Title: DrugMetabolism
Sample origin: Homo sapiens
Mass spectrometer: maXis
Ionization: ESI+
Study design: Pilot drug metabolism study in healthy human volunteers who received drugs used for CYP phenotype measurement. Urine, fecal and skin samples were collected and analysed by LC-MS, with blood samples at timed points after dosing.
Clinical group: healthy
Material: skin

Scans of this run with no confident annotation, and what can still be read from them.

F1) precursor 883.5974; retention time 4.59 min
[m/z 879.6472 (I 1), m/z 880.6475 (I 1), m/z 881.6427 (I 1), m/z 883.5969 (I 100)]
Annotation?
Best ion formula, uncertain: C44H84N4NaO12+. This ion alone may not settle the call.

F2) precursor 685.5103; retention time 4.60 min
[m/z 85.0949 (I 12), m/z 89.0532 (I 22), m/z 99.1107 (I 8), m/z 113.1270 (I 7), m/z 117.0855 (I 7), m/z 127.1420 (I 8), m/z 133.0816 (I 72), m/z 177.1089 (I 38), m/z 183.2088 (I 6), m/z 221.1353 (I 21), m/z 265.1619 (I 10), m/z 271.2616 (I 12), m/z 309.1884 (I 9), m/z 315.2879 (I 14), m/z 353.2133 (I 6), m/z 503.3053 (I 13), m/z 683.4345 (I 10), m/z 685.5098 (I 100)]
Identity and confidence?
Best ion formula, uncertain: C35H73O12+. A better scan would help confirm this.

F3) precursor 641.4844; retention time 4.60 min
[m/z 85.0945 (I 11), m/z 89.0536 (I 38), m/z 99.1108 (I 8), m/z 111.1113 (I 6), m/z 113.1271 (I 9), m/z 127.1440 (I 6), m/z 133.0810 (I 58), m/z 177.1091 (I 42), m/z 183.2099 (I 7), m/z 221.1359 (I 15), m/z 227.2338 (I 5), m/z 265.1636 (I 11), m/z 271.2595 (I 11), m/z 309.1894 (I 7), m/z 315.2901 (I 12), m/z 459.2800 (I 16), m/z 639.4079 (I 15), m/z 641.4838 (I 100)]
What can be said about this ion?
Best ion formula, uncertain: C33H69O11+. A better scan would help confirm this.

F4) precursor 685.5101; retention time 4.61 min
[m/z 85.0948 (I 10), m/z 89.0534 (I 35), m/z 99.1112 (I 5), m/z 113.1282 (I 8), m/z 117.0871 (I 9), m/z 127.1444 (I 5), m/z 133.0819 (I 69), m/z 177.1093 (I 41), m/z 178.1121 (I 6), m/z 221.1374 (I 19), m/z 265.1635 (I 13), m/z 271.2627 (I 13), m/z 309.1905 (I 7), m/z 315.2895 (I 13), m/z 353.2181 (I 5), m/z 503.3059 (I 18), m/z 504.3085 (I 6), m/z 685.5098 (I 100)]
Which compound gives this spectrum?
Best ion formula, uncertain: C35H73O12+. A better scan would help confirm this.

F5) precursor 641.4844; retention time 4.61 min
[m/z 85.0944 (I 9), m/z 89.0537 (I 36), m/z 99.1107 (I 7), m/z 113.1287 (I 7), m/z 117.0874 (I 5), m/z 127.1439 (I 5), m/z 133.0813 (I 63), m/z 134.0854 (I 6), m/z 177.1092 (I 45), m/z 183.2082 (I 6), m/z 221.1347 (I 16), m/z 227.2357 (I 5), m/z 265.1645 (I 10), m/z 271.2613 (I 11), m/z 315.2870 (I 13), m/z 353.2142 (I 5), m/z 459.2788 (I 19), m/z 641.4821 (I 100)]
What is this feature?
Best ion formula, uncertain: C33H69O11+. A better scan would help confirm this. Much of the strong signal is not assigned to this ion.

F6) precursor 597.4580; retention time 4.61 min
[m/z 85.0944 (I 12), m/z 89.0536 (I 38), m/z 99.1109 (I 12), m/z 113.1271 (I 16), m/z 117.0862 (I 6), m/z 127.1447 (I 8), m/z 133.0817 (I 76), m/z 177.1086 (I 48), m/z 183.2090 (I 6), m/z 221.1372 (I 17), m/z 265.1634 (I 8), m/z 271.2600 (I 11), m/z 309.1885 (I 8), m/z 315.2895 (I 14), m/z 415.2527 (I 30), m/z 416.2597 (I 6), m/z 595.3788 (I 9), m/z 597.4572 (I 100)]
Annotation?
Ion C31H65O10+, likely [M+H]+ of C31H64O10; structure open. Much of the strong signal is not assigned to this ion.

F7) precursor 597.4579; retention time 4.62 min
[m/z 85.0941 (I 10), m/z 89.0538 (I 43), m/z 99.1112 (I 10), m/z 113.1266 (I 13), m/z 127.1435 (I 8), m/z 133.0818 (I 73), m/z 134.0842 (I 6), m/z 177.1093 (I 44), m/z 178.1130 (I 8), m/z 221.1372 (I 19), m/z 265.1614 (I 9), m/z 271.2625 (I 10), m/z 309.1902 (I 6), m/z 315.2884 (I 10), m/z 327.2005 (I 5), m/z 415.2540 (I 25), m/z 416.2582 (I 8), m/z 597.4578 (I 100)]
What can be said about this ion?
Ion C31H65O10+, likely [M+H]+ of C31H64O10; structure open. Much of the strong signal is not assigned to this ion.

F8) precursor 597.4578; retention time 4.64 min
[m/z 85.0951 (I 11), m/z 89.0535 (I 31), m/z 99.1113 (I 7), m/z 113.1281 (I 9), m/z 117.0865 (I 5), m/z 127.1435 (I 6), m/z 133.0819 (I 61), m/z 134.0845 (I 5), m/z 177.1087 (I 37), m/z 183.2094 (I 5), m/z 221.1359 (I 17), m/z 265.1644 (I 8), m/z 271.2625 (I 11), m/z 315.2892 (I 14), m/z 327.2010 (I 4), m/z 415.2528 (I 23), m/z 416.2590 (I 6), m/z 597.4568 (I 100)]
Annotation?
Ion C31H65O10+, likely [M+H]+ of C31H64O10; structure open.

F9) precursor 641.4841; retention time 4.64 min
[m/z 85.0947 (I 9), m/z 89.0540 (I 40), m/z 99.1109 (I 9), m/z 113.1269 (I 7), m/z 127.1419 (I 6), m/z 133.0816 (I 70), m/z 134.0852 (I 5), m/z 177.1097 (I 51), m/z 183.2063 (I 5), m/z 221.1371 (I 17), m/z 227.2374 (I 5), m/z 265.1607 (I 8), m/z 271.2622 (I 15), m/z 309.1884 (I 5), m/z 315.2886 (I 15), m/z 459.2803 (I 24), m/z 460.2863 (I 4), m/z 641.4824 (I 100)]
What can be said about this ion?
Best ion formula, uncertain: C33H69O11+. A better scan would help confirm this.
Annotated peaks: 177.1097 C8H17O4+ | 221.1371 C10H21O5+ | 227.2374 C15H31O+ | 265.1607 C12H25O6+ | 271.2622 C17H35O2+ | 309.1884 C14H29O7+ | 315.2886 C19H39O3+ | 459.2803 C20H43O11+ | 641.4824 C33H69O11+ (precursor)

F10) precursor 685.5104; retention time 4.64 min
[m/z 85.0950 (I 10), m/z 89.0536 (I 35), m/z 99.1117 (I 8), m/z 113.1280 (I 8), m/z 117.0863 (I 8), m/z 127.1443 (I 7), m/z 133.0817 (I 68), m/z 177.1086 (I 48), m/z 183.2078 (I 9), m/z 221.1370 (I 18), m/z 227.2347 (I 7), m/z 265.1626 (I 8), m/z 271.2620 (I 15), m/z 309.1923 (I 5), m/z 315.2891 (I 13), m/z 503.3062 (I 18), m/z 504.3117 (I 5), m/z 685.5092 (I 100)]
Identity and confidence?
Best ion formula, uncertain: C35H73O12+.

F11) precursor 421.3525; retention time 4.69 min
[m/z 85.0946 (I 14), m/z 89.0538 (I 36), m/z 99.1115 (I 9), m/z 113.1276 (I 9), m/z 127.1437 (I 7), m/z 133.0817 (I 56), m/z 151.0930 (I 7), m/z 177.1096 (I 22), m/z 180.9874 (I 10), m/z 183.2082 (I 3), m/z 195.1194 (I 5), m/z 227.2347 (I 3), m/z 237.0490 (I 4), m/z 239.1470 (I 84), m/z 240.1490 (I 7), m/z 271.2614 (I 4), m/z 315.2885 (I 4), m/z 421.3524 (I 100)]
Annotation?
Best ion formula, uncertain: C23H49O6+. A better scan would help confirm this.

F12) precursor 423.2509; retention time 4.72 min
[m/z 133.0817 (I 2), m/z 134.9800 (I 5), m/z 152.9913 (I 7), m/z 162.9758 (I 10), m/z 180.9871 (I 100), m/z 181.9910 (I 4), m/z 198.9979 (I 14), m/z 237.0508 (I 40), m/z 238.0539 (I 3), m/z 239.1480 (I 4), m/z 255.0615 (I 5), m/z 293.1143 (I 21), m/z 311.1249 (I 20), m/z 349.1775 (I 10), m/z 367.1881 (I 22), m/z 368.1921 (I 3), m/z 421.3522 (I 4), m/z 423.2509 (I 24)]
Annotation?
[M+H]+ of C20H39O7P, probably dibutyl 2-dibutoxyphosphorylbutanedioate, CCCCOC(=O)CC(C(=O)OCCCC)P(=O)(OCCCC)OCCCC.
Candidates for C20H39O7P [M+H]+, with the chance of each: dibutyl 2-dibutoxyphosphorylbutanedioate, CCCCOC(=O)CC(C(=O)OCCCC)P(=O)(OCCCC)OCCCC (76%) | none of these (24%)
Annotated peaks: 180.9871 C4H6O6P+ | 198.9979 C4H8O7P+ | 237.0508 C8H14O6P+ | 255.0615 C8H16O7P+ | 293.1143 C12H22O6P+ | 311.1249 C12H24O7P+ | 349.1775 C16H30O6P+ (C4H10O lost) | 367.1881 C16H32O7P+ (C4H8 lost) | 423.2509 C20H40O7P+ (precursor)

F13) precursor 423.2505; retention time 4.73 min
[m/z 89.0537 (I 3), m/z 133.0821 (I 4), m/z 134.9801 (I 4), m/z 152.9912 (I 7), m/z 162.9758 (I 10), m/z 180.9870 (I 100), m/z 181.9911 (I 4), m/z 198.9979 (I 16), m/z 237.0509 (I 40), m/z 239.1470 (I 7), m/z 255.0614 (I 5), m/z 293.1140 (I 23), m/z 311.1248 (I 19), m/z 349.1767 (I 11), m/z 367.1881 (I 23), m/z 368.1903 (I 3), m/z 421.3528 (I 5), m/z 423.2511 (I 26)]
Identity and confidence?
[M+H]+ of C20H39O7P, probably dibutyl 2-dibutoxyphosphorylbutanedioate, CCCCOC(=O)CC(C(=O)OCCCC)P(=O)(OCCCC)OCCCC.
Candidates for C20H39O7P [M+H]+, with the chance of each: dibutyl 2-dibutoxyphosphorylbutanedioate, CCCCOC(=O)CC(C(=O)OCCCC)P(=O)(OCCCC)OCCCC (76%) | none of these (24%)
Annotated peaks: 180.9870 C4H6O6P+ | 198.9979 C4H8O7P+ | 237.0509 C8H14O6P+ | 255.0614 C8H16O7P+ | 293.1140 C12H22O6P+ | 311.1248 C12H24O7P+ | 349.1767 C16H30O6P+ (C4H10O lost) | 367.1881 C16H32O7P+ (C4H8 lost) | 423.2511 C20H40O7P+ (precursor)

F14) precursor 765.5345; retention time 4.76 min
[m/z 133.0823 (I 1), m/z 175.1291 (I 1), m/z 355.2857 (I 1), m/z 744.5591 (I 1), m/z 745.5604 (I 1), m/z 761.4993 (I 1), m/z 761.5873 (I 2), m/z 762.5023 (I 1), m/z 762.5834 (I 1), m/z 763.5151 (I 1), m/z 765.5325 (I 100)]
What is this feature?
Best ion formula, uncertain: C42H79NaO8P+. This ion alone may not settle the call.

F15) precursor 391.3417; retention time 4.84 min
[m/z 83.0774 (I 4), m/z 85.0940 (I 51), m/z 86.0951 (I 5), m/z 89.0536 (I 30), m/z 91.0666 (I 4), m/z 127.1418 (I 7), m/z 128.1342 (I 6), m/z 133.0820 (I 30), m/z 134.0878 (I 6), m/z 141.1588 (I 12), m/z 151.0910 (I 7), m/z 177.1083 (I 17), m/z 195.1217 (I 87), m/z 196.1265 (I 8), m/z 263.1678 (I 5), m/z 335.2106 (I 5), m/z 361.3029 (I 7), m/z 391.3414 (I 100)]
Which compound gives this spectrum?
Ion C22H47O5+, likely [M+H]+ of C22H46O5; structure open.

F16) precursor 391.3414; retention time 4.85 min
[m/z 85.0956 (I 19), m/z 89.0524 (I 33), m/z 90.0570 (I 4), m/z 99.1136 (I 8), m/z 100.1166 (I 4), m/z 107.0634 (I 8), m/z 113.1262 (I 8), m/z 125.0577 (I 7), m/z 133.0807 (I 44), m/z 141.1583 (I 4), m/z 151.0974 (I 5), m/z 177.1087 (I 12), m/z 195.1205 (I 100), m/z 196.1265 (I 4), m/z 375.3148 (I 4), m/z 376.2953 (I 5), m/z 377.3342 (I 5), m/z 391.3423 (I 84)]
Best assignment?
Ion C22H47O5+, likely [M+H]+ of C22H46O5; structure open.

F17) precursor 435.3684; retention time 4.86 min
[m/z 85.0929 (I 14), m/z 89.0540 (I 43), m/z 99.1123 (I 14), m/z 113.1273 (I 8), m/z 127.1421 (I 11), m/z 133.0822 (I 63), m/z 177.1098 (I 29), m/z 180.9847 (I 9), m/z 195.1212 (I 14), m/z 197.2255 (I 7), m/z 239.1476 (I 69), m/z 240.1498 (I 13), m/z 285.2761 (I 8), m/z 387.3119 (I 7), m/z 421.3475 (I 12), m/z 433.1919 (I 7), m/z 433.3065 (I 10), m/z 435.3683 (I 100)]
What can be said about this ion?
Ion C24H51O6+, likely [M+H]+ of C24H50O6; structure open.

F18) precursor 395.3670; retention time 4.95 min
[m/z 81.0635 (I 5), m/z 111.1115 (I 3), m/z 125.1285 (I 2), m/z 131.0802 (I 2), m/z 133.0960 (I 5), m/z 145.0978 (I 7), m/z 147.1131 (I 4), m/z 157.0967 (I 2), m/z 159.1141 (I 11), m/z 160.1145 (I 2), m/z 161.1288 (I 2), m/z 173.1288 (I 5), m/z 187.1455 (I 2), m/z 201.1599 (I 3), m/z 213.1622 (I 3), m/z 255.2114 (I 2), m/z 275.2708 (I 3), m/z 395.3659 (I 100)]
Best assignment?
Best ion formula, uncertain: C29H47+.

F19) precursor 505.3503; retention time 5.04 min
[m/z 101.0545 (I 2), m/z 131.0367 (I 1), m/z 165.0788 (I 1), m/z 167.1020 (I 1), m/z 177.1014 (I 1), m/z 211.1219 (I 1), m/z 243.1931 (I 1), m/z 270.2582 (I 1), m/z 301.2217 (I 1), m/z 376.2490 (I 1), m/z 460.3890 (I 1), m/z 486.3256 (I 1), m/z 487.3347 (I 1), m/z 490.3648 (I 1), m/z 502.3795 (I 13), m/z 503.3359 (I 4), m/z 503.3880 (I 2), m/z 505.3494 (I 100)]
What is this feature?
Best ion formula, uncertain: C28H50NaO6+. A better scan would help confirm this.

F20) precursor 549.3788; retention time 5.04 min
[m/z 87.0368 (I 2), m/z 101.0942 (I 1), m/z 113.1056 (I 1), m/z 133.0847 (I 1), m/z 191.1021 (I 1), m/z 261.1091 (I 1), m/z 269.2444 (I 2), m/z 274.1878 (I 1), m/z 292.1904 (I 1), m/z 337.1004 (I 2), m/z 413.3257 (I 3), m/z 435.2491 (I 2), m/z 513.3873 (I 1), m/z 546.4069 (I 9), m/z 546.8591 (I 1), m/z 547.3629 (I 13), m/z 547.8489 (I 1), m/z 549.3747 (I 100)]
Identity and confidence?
By mass alone: 113.1056 C6H13N2+.

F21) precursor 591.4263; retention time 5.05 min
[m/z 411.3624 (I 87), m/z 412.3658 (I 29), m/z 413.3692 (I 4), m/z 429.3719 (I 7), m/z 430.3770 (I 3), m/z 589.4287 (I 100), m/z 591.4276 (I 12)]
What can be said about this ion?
Ion C35H59O7+, likely [M+H]+ of C35H58O7; structure open.
Candidates for C35H58O7 [M+H]+, with the chance of each: CCC(CCC(C)C1CCC2C3C(=O)C=C4CC(OC5OC(CO)C(O)C(O)C5O)CCC4(C)C3CCC12C)C(C)C (47%) | none of these (53%)
Annotated peaks: 411.3624 C29H47O+ | 429.3719 C29H49O2+ | 591.4276 C35H59O7+ (precursor)

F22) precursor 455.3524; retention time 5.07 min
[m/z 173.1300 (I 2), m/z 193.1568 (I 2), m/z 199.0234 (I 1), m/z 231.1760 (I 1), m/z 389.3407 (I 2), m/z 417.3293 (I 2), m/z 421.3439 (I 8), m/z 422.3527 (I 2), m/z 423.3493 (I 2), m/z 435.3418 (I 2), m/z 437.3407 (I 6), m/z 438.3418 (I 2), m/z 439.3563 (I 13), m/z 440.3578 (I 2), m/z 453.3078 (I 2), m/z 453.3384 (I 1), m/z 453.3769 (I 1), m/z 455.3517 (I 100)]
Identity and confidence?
Composition C30H47O3+; not identified further. A better scan would help confirm this.

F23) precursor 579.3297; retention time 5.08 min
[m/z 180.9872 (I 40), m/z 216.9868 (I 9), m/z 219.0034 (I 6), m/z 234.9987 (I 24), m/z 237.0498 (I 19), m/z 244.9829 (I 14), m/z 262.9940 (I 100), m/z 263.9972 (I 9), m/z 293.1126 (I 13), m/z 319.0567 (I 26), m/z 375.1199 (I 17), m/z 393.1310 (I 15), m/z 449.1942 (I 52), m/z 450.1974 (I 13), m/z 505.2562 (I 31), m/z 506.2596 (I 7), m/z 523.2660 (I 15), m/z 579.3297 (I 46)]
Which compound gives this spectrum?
Best ion formula, uncertain: C28H52O10P+.
Annotated peaks: 180.9872 C4H6O6P+ | 216.9868 C7H6O6P+ | 219.0034 C7H8O6P+ | 234.9987 C7H8O7P+ | 237.0498 C8H14O6P+ | 244.9829 C8H6O7P+ | 293.1126 C12H22O6P+ | 393.1310 C16H26O9P+ | 449.1942 C20H34O9P+ | 505.2562 C24H42O9P+ (C4H10O lost) | 523.2660 C24H44O10P+ (C4H8 lost) | 579.3297 C28H52O10P+ (precursor)

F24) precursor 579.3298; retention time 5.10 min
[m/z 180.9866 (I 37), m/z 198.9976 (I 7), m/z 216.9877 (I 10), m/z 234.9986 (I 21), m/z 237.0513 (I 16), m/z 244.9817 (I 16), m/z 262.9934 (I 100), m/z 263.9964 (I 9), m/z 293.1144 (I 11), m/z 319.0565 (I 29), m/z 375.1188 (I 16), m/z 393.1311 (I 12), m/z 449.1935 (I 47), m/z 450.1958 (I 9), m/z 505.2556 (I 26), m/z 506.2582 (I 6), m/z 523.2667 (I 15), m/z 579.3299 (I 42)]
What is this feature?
Best ion formula, uncertain: C28H52O10P+.
Annotated peaks: 198.9976 C4H8O7P+ | 216.9877 C7H6O6P+ | 234.9986 C7H8O7P+ | 244.9817 C8H6O7P+ | 262.9934 C8H8O8P+ | 393.1311 C16H26O9P+ | 449.1935 C20H34O9P+ | 505.2556 C24H42O9P+ (C4H10O lost) | 523.2667 C24H44O10P+ (C4H8 lost) | 579.3299 C28H52O10P+ (precursor)

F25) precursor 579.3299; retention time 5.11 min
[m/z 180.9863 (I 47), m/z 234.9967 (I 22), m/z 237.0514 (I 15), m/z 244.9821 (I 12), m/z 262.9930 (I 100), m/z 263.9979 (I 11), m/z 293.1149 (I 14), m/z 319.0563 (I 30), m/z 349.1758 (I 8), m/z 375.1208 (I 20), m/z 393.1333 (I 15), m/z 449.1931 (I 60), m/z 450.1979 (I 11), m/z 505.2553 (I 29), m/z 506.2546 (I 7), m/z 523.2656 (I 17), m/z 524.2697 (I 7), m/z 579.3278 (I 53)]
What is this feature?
Best ion formula, uncertain: C28H52O10P+.
Annotated peaks: 234.9967 C7H8O7P+ | 244.9821 C8H6O7P+ | 262.9930 C8H8O8P+ | 349.1758 C16H30O6P+ | 393.1333 C16H26O9P+ | 449.1931 C20H34O9P+ | 505.2553 C24H42O9P+ (C4H10O lost) | 523.2656 C24H44O10P+ (C4H8 lost) | 579.3278 C28H52O10P+ (precursor)
